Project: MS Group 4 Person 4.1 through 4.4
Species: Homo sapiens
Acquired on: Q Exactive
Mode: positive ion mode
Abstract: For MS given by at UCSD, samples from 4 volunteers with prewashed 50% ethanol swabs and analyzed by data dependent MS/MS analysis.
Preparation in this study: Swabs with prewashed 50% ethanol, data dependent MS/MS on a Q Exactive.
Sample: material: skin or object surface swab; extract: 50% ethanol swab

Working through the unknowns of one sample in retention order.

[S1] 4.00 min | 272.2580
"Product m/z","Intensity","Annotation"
"81.070","0.011","C6H9+"
"85.066","0.005",""
"87.045","0.188","C4H7O2+"
"88.048","0.009",""
"90.056","0.014","C3H8NO2+"
"91.055","0.005",""
"93.070","0.010","C7H9+"
"95.086","0.012","C7H11+"
"99.082","0.006",""
"107.087","0.007",""
"109.103","0.007",""
"114.092","0.013","C6H12NO+"
"121.102","0.008","C9H13+"
"132.102","0.010","C6H14NO2+"
"186.222","0.174","C12H28N+ (C4H6O2 lost)"
"187.225","0.023",""
"188.131","0.007",""
"272.258","1.000","precursor"
-> [M]+ of C16H34NO2; probably 3-carboxypropyl-decyl-dimethylazanium, CCCCCCCCCC[N+](C)(C)CCCC(=O)O or a near isomer.
Candidates for C16H34NO2 [M]+, with the chance of each: 3-carboxypropyl-decyl-dimethylazanium, CCCCCCCCCC[N+](C)(C)CCCC(=O)O, p=75%; something else, p=25%

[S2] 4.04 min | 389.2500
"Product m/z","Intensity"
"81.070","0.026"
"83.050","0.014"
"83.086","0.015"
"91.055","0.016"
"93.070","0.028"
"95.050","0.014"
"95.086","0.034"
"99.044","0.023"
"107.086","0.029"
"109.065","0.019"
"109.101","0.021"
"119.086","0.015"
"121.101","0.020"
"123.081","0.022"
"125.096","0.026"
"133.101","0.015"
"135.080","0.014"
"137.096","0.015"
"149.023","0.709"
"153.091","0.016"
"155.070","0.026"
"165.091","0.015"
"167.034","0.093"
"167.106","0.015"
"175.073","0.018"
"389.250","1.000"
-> Ion formula C18H38NaO7+; adduct and structure open. This ion alone may not settle the call.

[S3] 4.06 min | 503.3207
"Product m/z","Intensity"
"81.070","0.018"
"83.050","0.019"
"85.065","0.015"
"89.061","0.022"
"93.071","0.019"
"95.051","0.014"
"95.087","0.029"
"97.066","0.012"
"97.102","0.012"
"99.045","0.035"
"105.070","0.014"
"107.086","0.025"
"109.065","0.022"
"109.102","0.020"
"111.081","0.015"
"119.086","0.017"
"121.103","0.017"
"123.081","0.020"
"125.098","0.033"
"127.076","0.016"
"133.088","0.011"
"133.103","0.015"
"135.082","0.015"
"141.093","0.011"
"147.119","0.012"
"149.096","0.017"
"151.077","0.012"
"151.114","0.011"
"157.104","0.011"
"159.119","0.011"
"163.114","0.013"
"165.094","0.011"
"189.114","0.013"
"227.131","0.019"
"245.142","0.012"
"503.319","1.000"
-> Best ion formula, uncertain: C24H48NaO9+. This ion alone may not settle the call.

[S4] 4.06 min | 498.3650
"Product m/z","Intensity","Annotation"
"81.070","0.069","C6H9+"
"83.050","0.048","C5H7O+"
"83.086","0.055","C6H11+"
"85.065","0.104","C5H9O+"
"89.060","0.132","C4H9O2+"
"95.050","0.052","C6H7O+"
"95.086","0.086","C7H11+"
"97.065","0.198","C6H9O+"
"99.045","0.096","C5H7O2+"
"99.081","0.077","C6H11O+"
"107.087","0.058",""
"109.066","0.087",""
"111.081","0.058","C7H11O+"
"115.076","1.000","C6H11O2+"
"116.080","0.059",""
"117.091","0.573","C6H13O2+"
"121.102","0.066","C9H13+"
"123.081","0.077","C8H11O+"
"125.096","0.087","C8H13O+"
"127.076","0.062","C7H11O2+"
"133.086","0.098",""
"133.103","0.046",""
"135.081","0.053","C9H11O+"
"137.060","0.068","C8H9O2+"
"145.102","0.048","C11H13+"
"147.117","0.056","C11H15+"
"149.098","0.058",""
"153.091","0.064","C9H13O2+"
"155.143","0.185","C10H19O+"
"165.091","0.062","C10H13O2+"
"167.109","0.052",""
"173.119","0.062",""
"175.133","0.254","C9H19O3+"
"183.102","0.060","C10H15O3+"
"233.178","0.080",""
"447.348","0.067",""
-> C24H52NO9+; most likely C24H48O9 as [M+NH4]+. No structure assigned.

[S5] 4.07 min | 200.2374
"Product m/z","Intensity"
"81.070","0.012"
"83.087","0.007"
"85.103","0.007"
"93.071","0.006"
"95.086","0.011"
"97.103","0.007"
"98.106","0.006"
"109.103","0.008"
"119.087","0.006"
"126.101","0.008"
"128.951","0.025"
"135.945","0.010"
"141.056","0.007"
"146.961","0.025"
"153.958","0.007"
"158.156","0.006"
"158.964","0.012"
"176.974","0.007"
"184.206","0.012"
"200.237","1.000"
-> Best ion formula, uncertain: C13H30N+. This spectrum alone may not be enough to confirm it.

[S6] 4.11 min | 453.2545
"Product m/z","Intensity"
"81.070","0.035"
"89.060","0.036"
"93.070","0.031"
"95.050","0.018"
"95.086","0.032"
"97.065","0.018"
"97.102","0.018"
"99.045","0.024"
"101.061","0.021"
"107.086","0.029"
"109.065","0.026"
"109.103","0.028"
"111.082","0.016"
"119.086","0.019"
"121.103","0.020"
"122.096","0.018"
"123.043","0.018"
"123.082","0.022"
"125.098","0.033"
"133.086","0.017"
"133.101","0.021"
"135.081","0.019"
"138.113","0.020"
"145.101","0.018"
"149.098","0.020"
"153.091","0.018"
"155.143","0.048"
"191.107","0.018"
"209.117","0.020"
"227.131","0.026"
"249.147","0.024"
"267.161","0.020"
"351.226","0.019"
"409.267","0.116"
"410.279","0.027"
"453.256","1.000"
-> Low-mass fragments fit 155.143 C10H19O+, 145.101 C11H13+, 135.081 C9H11O+, 119.086 C9H11+, 109.065 C7H9O+, 107.086 C8H11+, 97.065 C6H9O+, 95.086 C7H11+, 95.050 C6H7O+, 93.070 C7H9+, 89.060 C4H9O2+, 81.070 C6H9+.

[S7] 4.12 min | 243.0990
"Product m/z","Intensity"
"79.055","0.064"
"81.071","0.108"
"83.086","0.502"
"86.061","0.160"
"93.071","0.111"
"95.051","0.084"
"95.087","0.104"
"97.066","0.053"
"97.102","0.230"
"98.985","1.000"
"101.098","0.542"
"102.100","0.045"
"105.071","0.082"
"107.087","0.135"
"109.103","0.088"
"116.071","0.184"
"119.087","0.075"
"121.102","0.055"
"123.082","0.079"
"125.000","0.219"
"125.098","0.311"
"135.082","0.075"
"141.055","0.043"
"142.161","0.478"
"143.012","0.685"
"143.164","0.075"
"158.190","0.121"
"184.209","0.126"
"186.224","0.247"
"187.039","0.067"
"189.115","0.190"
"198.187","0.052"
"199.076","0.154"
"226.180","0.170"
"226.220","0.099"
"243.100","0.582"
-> Best ion formula, uncertain: C13H16NaO3+. This ion alone may not settle the call.

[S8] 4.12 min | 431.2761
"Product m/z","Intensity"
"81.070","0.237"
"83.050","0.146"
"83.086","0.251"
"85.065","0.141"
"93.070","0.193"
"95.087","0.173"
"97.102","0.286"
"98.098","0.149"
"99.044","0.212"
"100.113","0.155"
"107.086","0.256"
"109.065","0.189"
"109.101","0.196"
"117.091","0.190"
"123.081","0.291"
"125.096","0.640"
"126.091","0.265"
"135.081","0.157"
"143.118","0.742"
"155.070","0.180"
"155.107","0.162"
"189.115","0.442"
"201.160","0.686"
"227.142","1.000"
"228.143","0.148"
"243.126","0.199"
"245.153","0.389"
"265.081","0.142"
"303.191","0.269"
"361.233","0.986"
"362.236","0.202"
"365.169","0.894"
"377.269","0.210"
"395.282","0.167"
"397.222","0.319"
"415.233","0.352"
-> Low-mass fragments fit 155.107 C9H15O2+, 143.118 C7H15N2O+, 135.081 C9H11O+, 126.091 C7H12NO+, 125.096 C8H13O+, 123.081 C8H11O+, 117.091 C6H13O2+, 109.101 C8H13+, 109.065 C7H9O+, 107.086 C8H11+, 99.044 C5H7O2+, 97.102 C7H13+, 93.070 C7H9+, 85.065 C5H9O+, 83.086 C6H11+, 83.050 C5H7O+, 81.070 C6H9+.

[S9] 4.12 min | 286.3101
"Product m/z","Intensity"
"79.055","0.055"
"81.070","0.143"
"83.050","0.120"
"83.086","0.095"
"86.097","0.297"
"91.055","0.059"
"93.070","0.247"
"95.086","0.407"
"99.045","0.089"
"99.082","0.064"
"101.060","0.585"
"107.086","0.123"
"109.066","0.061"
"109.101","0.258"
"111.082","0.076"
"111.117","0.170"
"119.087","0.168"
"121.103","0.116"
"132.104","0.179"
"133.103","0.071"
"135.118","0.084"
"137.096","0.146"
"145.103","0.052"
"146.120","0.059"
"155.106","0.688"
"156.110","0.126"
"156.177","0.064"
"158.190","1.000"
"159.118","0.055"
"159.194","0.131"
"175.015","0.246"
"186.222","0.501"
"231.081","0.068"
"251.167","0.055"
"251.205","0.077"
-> Low-mass fragments fit 158.190 C10H24N+, 86.097 C5H12N+, 83.086 C6H11+, 83.050 C5H7O+, 81.070 C6H9+.

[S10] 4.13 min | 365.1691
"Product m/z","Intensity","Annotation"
"99.044","0.006",""
"141.089","0.015","C6H14NaO2+"
"146.982","0.252","C2H5NaO4P+"
"147.985","0.008",""
"164.992","0.049","C2H7NaO5P+"
"203.044","0.027","C6H13NaO4P+"
"221.055","0.020","C6H15NaO5P+"
"247.070","0.153","C8H17NaO5P+"
"248.073","0.017",""
"265.081","0.289","C8H19NaO6P+"
"266.085","0.028",""
"321.143","0.031","C12H27NaO6P+ (C2H4O lost)"
"365.169","1.000","precursor"
-> Likely bis(2-butoxyethyl) 2-hydroxyethyl phosphate, CCCCOCCOP(=O)(OCCO)OCCOCCCC (C14H31O7P, [M+Na]+).
Candidates for C14H31O7P [M+Na]+, with the chance of each: bis(2-butoxyethyl) 2-hydroxyethyl phosphate, CCCCOCCOP(=O)(OCCO)OCCOCCCC, p=74%; something else, p=26%

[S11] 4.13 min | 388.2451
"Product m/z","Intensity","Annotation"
"83.086","0.193","C6H11+"
"89.060","0.062","C4H9O2+"
"98.985","0.267","H4O4P+"
"101.096","0.291","C6H13O+"
"102.100","0.022",""
"125.000","0.129","C2H6O4P+"
"143.010","0.414","C2H8O5P+"
"145.122","0.020",""
"169.026","0.035",""
"187.037","0.050","C4H12O6P+"
"199.073","0.173","C6H16O5P+"
"225.089","0.028",""
"243.099","1.000","C8H20O6P+"
"244.102","0.111",""
"299.161","0.048","C12H28O6P+ (C4H11NO lost)"
"343.188","0.764","C14H32O7P+ (C2H7N lost)"
"344.191","0.149",""
-> C16H39NO7P+; most likely C16H35O7P as [M+NH4]+. No structure assigned.
Candidates for C16H35O7P [M+NH4]+, with the chance of each: CCCCOCCOP(=O)(OCCOCC)OCCOCCCC (in silico), p=10%; something else, p=90%

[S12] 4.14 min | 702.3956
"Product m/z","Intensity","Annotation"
"81.071","0.041",""
"83.087","0.093",""
"87.046","0.035",""
"89.060","0.075","C4H9O2+"
"93.071","0.026",""
"95.087","0.039",""
"98.986","0.099",""
"99.045","0.041",""
"101.097","0.121","C6H13O+"
"105.071","0.025",""
"107.087","0.044",""
"109.066","0.039",""
"109.103","0.033",""
"121.102","0.027",""
"123.082","0.034",""
"125.001","0.037",""
"125.098","0.040",""
"133.088","0.042",""
"143.010","0.208","C2H8O5P+"
"165.093","0.040",""
"184.075","0.034",""
"199.073","0.079","C6H16O5P+"
"243.077","0.025",""
"243.099","0.531","C8H20O6P+"
"244.103","0.066",""
"343.149","0.048",""
"343.188","1.000","C14H32O7P+"
"344.191","0.208",""
"361.165","0.028",""
"361.204","0.051",""
"365.169","0.111",""
-> Best ion formula, uncertain: C28H66NO14P2+. This ion alone may not settle the call.

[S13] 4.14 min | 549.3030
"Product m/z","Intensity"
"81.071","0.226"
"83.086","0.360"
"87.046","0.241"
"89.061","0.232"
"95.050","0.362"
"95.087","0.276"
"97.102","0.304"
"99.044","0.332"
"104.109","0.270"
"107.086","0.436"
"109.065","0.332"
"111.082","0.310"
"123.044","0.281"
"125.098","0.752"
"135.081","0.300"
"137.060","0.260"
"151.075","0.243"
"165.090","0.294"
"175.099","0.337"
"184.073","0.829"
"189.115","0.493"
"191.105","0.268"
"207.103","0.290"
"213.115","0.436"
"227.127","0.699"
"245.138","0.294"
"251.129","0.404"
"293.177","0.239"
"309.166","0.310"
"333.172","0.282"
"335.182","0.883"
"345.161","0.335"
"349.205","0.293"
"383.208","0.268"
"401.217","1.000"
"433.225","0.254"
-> Low-mass fragments fit 135.081 C9H11O+, 109.065 C7H9O+, 107.086 C8H11+, 99.044 C5H7O2+, 97.102 C7H13+, 95.050 C6H7O+, 83.086 C6H11+.

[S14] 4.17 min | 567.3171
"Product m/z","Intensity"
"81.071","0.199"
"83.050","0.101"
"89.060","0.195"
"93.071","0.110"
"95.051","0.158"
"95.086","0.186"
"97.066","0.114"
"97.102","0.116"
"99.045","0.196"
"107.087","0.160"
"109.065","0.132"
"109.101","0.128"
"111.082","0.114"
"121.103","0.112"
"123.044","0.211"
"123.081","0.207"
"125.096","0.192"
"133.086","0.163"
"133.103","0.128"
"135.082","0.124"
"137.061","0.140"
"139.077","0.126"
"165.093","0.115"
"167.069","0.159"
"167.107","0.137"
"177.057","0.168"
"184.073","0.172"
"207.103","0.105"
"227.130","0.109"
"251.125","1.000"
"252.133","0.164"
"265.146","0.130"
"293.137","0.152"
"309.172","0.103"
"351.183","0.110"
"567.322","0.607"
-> Low-mass fragments fit 167.107 C10H15O2+, 125.096 C8H13O+, 123.081 C8H11O+, 109.101 C8H13+, 109.065 C7H9O+, 99.045 C5H7O2+, 95.086 C7H11+, 89.060 C4H9O2+, 81.071 C6H9+.

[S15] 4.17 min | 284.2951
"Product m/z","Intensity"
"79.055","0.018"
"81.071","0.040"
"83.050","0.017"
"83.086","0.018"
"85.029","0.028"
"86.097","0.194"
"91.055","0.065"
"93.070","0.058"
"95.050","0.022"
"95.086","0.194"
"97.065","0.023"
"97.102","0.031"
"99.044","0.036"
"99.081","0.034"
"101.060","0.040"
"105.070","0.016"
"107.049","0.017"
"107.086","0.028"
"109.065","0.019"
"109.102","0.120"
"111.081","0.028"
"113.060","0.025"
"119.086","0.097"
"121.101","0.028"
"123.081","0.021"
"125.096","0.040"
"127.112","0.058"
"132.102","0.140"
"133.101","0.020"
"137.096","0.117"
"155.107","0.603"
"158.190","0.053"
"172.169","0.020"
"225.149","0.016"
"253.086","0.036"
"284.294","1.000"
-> Best ion formula, uncertain: C18H38NO+. This scan alone may not settle the call.
